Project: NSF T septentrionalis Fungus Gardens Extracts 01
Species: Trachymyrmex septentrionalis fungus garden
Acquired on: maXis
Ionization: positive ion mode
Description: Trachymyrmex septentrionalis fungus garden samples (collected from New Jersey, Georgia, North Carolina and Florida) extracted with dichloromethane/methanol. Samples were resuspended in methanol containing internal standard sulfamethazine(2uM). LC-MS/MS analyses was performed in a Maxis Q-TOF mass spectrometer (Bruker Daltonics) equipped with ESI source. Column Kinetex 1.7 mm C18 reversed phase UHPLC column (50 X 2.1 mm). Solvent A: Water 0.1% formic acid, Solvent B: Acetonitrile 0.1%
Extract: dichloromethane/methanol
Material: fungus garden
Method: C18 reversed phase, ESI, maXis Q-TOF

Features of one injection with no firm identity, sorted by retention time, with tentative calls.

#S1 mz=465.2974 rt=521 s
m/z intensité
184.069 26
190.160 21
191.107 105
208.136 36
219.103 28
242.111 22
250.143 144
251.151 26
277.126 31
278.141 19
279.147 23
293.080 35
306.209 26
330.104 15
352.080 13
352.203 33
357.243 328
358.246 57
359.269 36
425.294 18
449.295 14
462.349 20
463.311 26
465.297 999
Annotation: Best ion formula, uncertain: C28H42NaO4+. Another ion of the same compound would help confirm this. (p = 0.85).
Assigned peaks: 191.107 = C12H15O2+ | 357.243 = C23H33O3+ | 465.297 = C28H42NaO4+ precursor

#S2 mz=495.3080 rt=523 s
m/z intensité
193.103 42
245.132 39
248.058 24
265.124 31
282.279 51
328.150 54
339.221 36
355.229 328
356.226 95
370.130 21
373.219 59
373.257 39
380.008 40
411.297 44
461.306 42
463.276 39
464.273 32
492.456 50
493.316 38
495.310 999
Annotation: Best ion formula, uncertain: C29H44NaO5+. A better scan would help confirm this.

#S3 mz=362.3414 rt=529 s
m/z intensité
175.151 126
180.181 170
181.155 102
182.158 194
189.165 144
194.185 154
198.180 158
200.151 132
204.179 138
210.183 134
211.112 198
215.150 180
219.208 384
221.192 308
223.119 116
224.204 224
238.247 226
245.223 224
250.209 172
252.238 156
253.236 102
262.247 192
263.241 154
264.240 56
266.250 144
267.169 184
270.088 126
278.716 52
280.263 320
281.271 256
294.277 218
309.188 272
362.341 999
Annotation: C24H44NO+; most likely C24H43NO as [M+H]+. No structure assigned. Much of the strong signal is not assigned to this ion.

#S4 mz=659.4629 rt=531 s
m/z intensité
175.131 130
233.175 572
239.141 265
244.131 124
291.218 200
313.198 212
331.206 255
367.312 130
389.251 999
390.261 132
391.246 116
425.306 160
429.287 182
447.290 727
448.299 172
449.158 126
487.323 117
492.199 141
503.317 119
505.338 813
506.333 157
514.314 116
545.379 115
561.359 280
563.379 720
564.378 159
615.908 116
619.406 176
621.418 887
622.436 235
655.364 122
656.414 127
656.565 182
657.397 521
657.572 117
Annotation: Best ion formula, uncertain: C36H68O8P+. Another ion of the same compound would help confirm this.

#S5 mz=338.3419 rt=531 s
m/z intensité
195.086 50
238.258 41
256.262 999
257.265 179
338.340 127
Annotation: [M+H]+ of C22H43NO; probably N-cyclohexylhexadecanamide, CCCCCCCCCCCCCCCC(=O)NC1CCCCC1 or a near isomer. Likely class: Fatty Acyls. A better scan would help confirm this. (p = 0.70).
Assigned peaks: 256.262 = C16H34NO+ (C6H10 lost) | 338.340 = C22H44NO+ precursor
Possible structures for C22H43NO [M+H]+ (probability): N-cyclohexylhexadecanamide, CCCCCCCCCCCCCCCC(=O)NC1CCCCC1 (70%) | something else (30%)

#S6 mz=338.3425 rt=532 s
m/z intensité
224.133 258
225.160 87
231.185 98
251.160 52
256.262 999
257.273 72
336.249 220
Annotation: Composition C22H44NO+; not identified further. A better scan would help confirm this.

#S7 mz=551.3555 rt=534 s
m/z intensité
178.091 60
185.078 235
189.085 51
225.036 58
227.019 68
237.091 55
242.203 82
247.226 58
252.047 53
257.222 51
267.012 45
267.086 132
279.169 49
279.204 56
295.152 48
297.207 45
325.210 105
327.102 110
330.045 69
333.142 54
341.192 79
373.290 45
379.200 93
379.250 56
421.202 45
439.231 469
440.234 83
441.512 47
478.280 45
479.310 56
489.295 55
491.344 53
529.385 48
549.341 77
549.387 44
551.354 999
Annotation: Best ion formula, uncertain: C29H52NaO8+. A better scan would help confirm this.

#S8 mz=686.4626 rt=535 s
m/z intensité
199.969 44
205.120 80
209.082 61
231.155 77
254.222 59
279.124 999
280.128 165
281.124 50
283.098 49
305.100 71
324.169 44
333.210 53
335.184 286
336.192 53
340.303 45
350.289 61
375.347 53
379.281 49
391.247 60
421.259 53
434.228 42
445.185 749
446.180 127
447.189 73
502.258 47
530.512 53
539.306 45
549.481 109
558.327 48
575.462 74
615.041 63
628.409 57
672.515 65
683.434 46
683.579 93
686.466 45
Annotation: C40H64NO8+; most likely C40H60O8 as [M+NH4]+. No structure assigned. Likely class: Benzene and substituted derivatives. A better scan would help confirm this. (p = 0.85).
Assigned peaks: 279.124 = C15H19O5+ | 281.124 = C11H21O8+ | 335.184 = C19H27O5+ | 350.289 = C18H40NO5+ | 375.347 = C22H47O4+ | 391.247 = C23H35O5+ | 421.259 = C24H37O6+ | 445.185 = C24H29O8+ | 446.180 = C23H28NO8+ | 686.466 = C40H64NO8+ precursor

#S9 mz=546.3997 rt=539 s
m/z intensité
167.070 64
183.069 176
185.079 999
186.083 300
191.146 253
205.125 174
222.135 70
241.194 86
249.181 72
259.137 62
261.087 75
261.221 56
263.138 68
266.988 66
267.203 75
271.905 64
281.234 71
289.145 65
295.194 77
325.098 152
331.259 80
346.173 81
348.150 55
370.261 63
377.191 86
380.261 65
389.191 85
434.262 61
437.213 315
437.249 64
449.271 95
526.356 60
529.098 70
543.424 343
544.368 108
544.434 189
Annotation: Best ion formula, uncertain: C29H56NO8+. Another ion of the same compound would help confirm this. Much of the strong signal is not assigned to this ion.

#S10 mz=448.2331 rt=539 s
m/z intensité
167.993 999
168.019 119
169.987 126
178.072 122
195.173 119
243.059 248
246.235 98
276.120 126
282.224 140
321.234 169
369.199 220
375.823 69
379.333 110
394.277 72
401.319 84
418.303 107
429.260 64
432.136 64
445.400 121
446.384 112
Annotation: C25H38NO2S2+; most likely C25H37NO2S2 as [M+H]+. No structure assigned. A better scan would help confirm this. (p = 0.73).
Assigned peaks: 167.993 = C7H6NS2+ | 178.072 = C7H16NS2+ | 195.173 = C13H23O+ | 282.224 = C17H32NS+
Possible structures for C25H37NO2S2 [M+H]+ (probability): CCCCCCC(O)CC=CCCCCCCCC(=O)Sc1nc2ccccc2s1 (in silico) (14%) | something else (86%)

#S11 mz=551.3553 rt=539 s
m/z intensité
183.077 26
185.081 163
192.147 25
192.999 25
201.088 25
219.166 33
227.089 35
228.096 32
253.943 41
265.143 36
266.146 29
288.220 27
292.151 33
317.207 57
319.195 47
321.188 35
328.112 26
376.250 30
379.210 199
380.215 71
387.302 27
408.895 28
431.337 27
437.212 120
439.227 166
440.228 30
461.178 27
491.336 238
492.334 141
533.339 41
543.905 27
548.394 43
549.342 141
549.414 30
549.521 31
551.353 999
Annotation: Best ion formula, uncertain: C29H52NaO8+.

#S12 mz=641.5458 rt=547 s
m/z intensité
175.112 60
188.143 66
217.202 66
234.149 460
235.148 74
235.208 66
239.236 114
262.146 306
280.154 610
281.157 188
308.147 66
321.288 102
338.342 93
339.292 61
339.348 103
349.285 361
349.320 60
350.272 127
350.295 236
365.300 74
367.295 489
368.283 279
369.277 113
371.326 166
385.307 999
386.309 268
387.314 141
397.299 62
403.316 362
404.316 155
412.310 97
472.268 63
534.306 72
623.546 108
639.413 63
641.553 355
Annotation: C37H73N2O6+; most likely C37H72N2O6 as [M+H]+. No structure assigned. A better scan would help confirm this. (p = 0.71).
Assigned peaks: 175.112 = C12H15O+ | 188.143 = C13H18N+ | 234.149 = C14H20NO2+ | 235.148 = C18H19+ | 239.236 = C16H31O+ | 280.154 = C15H22NO4+ | 338.342 = C22H44NO+ | 349.285 = C21H37N2O2+ | 349.320 = C22H41N2O+ | 350.272 = C24H34N2+• | 350.295 = C26H38+• | 365.300 = C18H41N2O5+ | 367.295 = C21H39N2O3+ | 371.326 = C21H43N2O3+ | 385.307 = C21H41N2O4+ | 403.316 = C21H43N2O5+ | 641.553 = C37H73N2O6+ precursor

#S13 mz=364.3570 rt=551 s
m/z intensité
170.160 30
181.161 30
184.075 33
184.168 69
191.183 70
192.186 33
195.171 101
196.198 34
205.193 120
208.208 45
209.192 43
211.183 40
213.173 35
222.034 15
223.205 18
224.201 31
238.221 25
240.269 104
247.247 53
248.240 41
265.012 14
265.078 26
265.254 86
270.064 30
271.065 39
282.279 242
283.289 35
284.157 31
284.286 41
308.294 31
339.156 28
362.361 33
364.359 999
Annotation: Best ion formula, uncertain: C24H46NO+.

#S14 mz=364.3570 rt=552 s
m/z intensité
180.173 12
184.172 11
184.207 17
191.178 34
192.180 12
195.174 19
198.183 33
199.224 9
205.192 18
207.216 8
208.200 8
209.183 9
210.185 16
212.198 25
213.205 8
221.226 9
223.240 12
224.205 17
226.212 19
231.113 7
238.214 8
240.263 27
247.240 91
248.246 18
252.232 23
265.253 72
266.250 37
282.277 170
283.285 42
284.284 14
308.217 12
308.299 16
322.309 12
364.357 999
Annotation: Best ion formula, uncertain: C24H46NO+. A better scan would help confirm this.

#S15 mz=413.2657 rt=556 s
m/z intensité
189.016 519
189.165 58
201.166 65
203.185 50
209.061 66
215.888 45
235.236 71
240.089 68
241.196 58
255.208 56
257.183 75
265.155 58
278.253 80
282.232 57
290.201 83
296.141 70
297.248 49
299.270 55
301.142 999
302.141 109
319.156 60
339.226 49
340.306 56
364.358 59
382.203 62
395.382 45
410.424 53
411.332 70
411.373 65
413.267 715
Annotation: [M+Na]+ of C24H38O4; a weak lead is Dioctyl Phthalate, CCCCCCCCOC(=O)c1ccccc1C(=O)OCCCCCCCC or something close to it. Likely class: Benzene and substituted derivatives. (p = 0.57).
Assigned peaks: 189.016 = C8H6NaO4+ | 189.165 = C14H21+ | 265.155 = C17H22NaO+ | 301.142 = C16H22NaO4+ | 413.267 = C24H38NaO4+ precursor
Possible structures for C24H38O4 [M+Na]+ (probability): Dioctyl Phthalate, CCCCCCCCOC(=O)c1ccccc1C(=O)OCCCCCCCC (57%) | Diisooctyl phthalate, CC(C)CCCCCOC(=O)c1ccccc1C(=O)OCCCCCC(C)C (8%) | CCCCCCC(C)OC(=O)c1ccccc1C(=O)OC(C)CCCCCC (4%) | something else (31%)

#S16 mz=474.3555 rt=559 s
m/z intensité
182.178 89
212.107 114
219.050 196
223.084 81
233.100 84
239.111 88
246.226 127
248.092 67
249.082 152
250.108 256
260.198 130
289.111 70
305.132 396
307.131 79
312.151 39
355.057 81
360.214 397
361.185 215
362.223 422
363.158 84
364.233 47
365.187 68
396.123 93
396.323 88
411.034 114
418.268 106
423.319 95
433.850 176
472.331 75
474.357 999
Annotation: Best ion formula, uncertain: C29H48NO4+. A better scan would help confirm this. Much of the strong signal is not assigned to this ion.
